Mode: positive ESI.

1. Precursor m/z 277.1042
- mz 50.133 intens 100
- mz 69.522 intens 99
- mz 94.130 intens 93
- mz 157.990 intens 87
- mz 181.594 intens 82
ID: Ion formula probably C10H22KO6+. Another ion of the same compound would help confirm this. Some main peaks are unassigned, so the spectrum may be mixed. Observed at 6.3 min. Energy setting: 50.

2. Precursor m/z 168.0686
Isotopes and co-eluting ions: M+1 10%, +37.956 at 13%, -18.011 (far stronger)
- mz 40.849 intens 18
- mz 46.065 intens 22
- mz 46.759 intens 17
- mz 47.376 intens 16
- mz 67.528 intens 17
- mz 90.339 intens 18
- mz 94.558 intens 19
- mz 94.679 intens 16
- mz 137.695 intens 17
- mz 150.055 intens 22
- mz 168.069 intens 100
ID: The ion is C5H14NO3S+. A better scan would help confirm this. Observed at 6.3 min. Energy setting: 50.

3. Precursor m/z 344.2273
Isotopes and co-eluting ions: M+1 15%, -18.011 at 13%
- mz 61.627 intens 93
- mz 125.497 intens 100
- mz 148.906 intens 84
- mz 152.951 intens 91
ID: Ion formula probably C14H34NO8+. A better scan would help confirm this. Some main peaks are unassigned, so the spectrum may be mixed. Observed at 6.3 min. Energy setting: 50.

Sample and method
Organism: Homo sapiens (uninfected)
Mass spectrometer: Thermo Orbitrap Exploris 240
Treatment: vehicle (DMSO)
Material: red blood cells
Time: 12 h
Health: uninfected
Sample: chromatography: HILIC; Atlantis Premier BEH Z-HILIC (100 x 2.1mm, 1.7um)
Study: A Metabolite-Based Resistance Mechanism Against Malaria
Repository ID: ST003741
